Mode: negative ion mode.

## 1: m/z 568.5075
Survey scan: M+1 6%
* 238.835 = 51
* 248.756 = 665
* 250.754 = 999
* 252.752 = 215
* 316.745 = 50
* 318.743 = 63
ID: Reads as inorganic or metal-containing ion. Elutes at 6.2 min.

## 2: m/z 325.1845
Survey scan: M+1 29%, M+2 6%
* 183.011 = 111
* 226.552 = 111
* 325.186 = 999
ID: Composition C18H29O3S-; not identified further. A better scan would help confirm this. Elutes at 7.2 min.

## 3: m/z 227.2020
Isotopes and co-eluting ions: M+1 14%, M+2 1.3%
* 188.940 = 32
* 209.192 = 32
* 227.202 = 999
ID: Composition C14H27O2-; not identified further. A better scan would help confirm this. Elutes at 8.0 min.

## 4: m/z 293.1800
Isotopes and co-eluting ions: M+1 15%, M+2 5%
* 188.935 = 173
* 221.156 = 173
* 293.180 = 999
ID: Composition C14H29O4S-; not identified further. A better scan would help confirm this. Elutes at 7.2 min.
Possible structures for C14H30O4S [M-H]- (probability): 31% sodium-tetradecyl-sulfate, CCCCC(CC)CCC(CC(C)C)OS(=O)(=O)O | 3% Myristyl sulfate, CCCCCCCCCCCCCCOS(=O)(=O)O | 66% not listed
Peak formulas, by exact mass: m/z 293.180 C14H29O4S- (precursor) | m/z 221.156 C14H21O2-

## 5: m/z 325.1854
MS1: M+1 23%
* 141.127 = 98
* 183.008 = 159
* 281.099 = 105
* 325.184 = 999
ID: Composition C18H29O3S-; not identified further. A better scan would help confirm this. Elutes at 7.1 min.

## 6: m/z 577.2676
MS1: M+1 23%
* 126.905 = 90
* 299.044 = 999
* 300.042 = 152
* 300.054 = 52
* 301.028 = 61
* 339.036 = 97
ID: A weak lead: SQMG 16:0, C25H48O11S, [M+Na-2H]-. Another ion of the same compound would help confirm this. Elutes at 7.0 min.
Peak formulas, by exact mass: m/z 339.036 C9H16NaO10S- | m/z 299.044 C9H15O9S-

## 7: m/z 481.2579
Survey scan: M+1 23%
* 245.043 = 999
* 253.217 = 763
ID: A weak lead: LPG 16:1, C22H43O9P, [M-H]-. Elutes at 6.9 min.
Peak formulas, by exact mass: m/z 253.217 C16H29O2- | m/z 245.043 C6H14O8P-

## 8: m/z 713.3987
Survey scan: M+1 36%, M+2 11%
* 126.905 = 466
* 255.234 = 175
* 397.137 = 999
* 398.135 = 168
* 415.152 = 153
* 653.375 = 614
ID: Tentative composition C33H61O16-. Elutes at 7.4 min.
Peak formulas, by exact mass: m/z 653.375 C31H57O14- | m/z 397.137 C15H25O12- | m/z 255.234 C16H31O2-

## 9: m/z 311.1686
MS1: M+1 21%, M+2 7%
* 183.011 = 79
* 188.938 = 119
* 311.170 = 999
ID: Composition C17H27O3S-; not identified further. A better scan would help confirm this. Elutes at 6.9 min.

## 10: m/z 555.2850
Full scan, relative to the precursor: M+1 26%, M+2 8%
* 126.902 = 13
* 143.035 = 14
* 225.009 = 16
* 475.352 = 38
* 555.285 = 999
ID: Tentative composition C25H47O11S-. Elutes at 7.0 min.

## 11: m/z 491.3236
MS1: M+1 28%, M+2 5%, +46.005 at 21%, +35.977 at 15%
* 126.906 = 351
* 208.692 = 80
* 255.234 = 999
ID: A weak lead: MGMG 16:0, C25H48O9, [M-H]-. A better scan would help confirm this. Elutes at 8.0 min.
Peak formulas, by exact mass: m/z 255.234 C16H31O2-

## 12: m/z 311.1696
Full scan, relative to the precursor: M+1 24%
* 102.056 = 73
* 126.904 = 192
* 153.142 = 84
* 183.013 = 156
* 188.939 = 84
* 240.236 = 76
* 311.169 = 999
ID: Ion C17H27O3S-, likely [M-H]- of C17H28O3S; structure open. Elutes at 6.9 min.

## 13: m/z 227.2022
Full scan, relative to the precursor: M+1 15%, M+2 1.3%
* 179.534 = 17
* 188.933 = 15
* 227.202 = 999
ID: Composition C14H27O2-; not identified further. A better scan would help confirm this. Elutes at 8.0 min.

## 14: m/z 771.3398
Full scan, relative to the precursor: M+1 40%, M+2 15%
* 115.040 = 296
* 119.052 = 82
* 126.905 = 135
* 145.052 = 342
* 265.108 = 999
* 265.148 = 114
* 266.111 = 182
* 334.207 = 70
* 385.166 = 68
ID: No annotation. Elutes at 6.6 min.

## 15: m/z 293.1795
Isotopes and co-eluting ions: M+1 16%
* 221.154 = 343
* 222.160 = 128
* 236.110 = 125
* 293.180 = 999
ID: Tentative composition C14H29O4S-. A better scan would help confirm this. Elutes at 7.2 min.
Possible structures for C14H30O4S [M-H]- (probability): 11% Myristyl sulfate, CCCCCCCCCCCCCCOS(=O)(=O)O | 11% sodium-tetradecyl-sulfate, CCCCC(CC)CCC(CC(C)C)OS(=O)(=O)O | 78% not listed
Peak formulas, by exact mass: m/z 293.180 C14H29O4S- (precursor) | m/z 221.154 C14H21O2-

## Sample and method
Species: Asparagopsis taxiformis
Acquired on: Bruker timsTOF
Sampling year: 2023
Time: Summer
Material: gametophyte thalli
Extract: crude extract
Sample metadata: month: 6
Project: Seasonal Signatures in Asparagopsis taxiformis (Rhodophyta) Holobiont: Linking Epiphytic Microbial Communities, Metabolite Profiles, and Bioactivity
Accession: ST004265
